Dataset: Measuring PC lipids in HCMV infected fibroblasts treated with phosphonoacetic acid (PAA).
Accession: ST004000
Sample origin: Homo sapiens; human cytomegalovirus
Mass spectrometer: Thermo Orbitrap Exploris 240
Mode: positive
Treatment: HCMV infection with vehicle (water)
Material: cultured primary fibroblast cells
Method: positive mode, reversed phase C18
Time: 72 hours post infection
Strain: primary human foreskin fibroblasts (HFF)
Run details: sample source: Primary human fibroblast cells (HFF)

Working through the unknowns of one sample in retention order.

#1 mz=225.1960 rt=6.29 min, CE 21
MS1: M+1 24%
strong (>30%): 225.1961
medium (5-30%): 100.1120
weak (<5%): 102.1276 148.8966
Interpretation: Likely formula C13H24N2O ([M+H]+, ion C13H25N2O+). (p = 0.78).
Ranked candidates for C13H24N2O [M+H]+: Dicyclohexylurea, O=C(NC1CCCCC1)NC1CCCCC1 (0.39); none of these (0.61)
Fragment ions: 100.1120 C6H14N+; 102.1276 C6H16N+; 225.1961 C13H25N2O+ (precursor)

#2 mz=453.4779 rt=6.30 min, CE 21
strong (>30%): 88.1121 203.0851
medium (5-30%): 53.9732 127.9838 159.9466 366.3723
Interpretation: Tentative composition C29H61N2O+.

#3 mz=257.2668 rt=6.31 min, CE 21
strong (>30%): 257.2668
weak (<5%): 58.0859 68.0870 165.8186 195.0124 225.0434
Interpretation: Tentative composition C16H34NO+. What was isolated is the M+1 isotope of that ion.

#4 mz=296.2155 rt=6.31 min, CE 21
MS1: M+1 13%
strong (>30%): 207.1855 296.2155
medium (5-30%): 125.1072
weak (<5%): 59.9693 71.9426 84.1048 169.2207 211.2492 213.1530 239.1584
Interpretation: Tentative composition C16H30N3S+. (p = 0.52).
Fragment ions: 125.1072 C7H13N2+; 207.1855 C13H23N2+ (loss of C3H7NS); 296.2155 C16H30N3S+ (precursor)

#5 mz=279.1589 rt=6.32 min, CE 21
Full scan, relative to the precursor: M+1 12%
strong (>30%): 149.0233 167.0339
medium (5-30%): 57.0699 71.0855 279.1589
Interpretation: [M+H]+ of C16H22O4; best candidate, uncertain: MEHP, CCCCC(CC)COC(=O)c1ccccc1C(=O)O. (p = 0.67).
Ranked candidates for C16H22O4 [M+H]+: MEHP, CCCCC(CC)COC(=O)c1ccccc1C(=O)O (0.67); Octyl hydrogen phthalate, CCCCCCCCOC(=O)c1ccccc1C(=O)O (0.04); none of these (0.29)
Fragment ions: 57.0699 C4H9+; 71.0855 C5H11+; 149.0233 C8H5O3+; 167.0339 C8H7O4+; 279.1589 C16H23O4+ (precursor)

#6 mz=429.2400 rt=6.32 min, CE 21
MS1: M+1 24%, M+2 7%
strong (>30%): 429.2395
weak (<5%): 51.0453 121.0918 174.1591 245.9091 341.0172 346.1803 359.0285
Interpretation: Likely siloxane background ion. This scan alone may not settle the call. (p = 0.93)

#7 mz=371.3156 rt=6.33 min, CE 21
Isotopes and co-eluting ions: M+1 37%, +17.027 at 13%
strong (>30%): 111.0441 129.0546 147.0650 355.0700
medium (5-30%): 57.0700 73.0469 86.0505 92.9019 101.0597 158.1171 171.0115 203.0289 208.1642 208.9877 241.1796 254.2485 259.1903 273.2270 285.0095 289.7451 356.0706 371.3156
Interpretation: [M+H]+ of C22H42O4, probably Di(2-ethylhexyl) adipate, CCCCC(CC)COC(=O)CCCCC(=O)OCC(CC)CCCC. This scan alone may not settle the call. (p = 0.84).
Ranked candidates for C22H42O4 [M+H]+: Di(2-ethylhexyl) adipate, CCCCC(CC)COC(=O)CCCCC(=O)OCC(CC)CCCC (0.84); Dioctyl adipate, CCCCCCCCOC(=O)CCCCC(=O)OCCCCCCCC (0.03); none of these (0.13)
Fragment ions: 57.0700 C4H9+; 101.0597 C5H9O2+; 111.0441 C6H7O2+; 129.0546 C6H9O3+; 147.0650 C6H11O4+; 241.1796 C14H25O3+; 259.1903 C14H27O4+; 371.3156 C22H43O4+ (precursor)

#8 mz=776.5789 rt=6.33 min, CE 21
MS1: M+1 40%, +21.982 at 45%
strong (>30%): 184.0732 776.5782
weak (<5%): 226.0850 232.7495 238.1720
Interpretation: Tentative composition C42H83NO9P+. (p = 0.81).
Fragment ions: 184.0732 C5H15NO4P+; 776.5782 C42H83NO9P+ (precursor)

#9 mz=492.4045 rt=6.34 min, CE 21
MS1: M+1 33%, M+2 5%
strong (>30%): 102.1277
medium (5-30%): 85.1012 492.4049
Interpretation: [M+H]+ of C30H53NO4; best candidate, uncertain: CCCCCCNC(=O)CCC(C)C1CCC2C3C(O)CC4CC(O)CCC4(C)C3CC(O)C12C. (p = 0.51).
Ranked candidates for C30H53NO4 [M+H]+: CCCCCCNC(=O)CCC(C)C1CCC2C3C(O)CC4CC(O)CCC4(C)C3CC(O)C12C (0.51); CCCCCCNC(=O)CCC(C)C1CCC2C3C(O)C(O)C4CC(O)CCC4(C)C3CCC12C (in silico) (0.04); none of these (0.45)
Fragment ions: 85.1012 C6H13+; 102.1277 C6H16N+; 492.4049 C30H54NO4+ (precursor)

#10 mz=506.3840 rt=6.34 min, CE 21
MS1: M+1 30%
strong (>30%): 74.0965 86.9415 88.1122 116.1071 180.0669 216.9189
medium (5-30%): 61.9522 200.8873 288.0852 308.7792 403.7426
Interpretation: Composition C30H52NO5+; not identified further.

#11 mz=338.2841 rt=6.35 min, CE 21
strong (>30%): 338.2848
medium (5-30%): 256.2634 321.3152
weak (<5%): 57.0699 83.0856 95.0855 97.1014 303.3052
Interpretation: No annotation. The spectrum may be mixed.

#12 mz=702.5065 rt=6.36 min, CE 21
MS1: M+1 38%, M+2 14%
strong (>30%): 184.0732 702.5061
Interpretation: [M+H]+ of PC 30:2, C38H72NO8P. This scan alone may not settle the call. (p = 0.93).
Fragment ions: 184.0732 C5H15NO4P+; 702.5061 C38H73NO8P+ (precursor)

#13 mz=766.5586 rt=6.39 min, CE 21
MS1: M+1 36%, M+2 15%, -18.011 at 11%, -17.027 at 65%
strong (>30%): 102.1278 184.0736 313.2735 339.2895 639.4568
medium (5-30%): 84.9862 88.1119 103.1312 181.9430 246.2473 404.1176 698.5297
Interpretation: Tentative composition C40H81NO10P+. (p = 0.50).
Fragment ions: 184.0736 C5H15NO4P+; 313.2735 C19H37O3+; 339.2895 C21H39O3+

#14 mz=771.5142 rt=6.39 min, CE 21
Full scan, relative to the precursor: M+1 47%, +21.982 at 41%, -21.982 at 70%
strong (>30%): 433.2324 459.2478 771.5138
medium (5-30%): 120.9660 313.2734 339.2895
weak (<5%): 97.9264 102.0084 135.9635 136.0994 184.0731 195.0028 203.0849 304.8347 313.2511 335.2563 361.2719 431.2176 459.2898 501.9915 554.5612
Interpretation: Tentative composition C40H77NaO10P+.
Fragment ions: 203.0849 C16H11+; 313.2734 C19H37O3+; 339.2895 C21H39O3+; 361.2719 C21H38NaO3+; 433.2324 C19H39NaO7P+; 459.2478 C21H41NaO7P+; 771.5138 C40H77NaO10P+ (precursor)

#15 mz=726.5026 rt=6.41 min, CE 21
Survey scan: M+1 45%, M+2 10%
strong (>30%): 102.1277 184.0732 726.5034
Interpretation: Probably PC 30:1, C38H74NO8P, as [M+Na]+. This scan alone may not settle the call. (p = 0.90).
Fragment ions: 102.1277 C6H16N+; 726.5034 C38H74NNaO8P+ (precursor)

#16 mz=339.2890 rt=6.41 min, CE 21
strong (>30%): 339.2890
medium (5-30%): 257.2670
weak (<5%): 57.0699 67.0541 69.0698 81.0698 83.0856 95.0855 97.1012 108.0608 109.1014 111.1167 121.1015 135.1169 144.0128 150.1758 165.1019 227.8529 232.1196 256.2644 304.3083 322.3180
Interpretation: Composition C21H39O3+; not identified further. May be an in-source fragment. (p = 0.94) The spectrum may be mixed.
Fragment ions: 57.0699 C4H9+; 67.0541 C5H7+; 69.0698 C5H9+; 81.0698 C6H9+; 83.0856 C6H11+; 95.0855 C7H11+; 97.1012 C7H13+; 109.1014 C8H13+; 111.1167 C8H15+; 121.1015 C9H13+; 135.1169 C10H15+; 339.2890 C21H39O3+ (precursor)

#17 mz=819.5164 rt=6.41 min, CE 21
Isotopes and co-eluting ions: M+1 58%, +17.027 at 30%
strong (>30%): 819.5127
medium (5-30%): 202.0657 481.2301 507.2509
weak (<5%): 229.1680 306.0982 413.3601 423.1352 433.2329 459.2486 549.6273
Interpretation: Tentative composition C44H77NaO10P+. This scan alone may not settle the call.

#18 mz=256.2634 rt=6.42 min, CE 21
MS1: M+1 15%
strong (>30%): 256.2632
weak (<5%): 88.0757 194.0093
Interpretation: Tentative composition C16H34NO+. This scan alone may not settle the call.

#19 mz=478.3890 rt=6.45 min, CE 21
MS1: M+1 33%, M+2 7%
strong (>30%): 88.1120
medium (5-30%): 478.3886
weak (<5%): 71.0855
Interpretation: Tentative composition C29H52NO4+. (p = 0.78).
Fragment ions: 88.1120 C5H14N+; 478.3886 C29H52NO4+ (precursor)
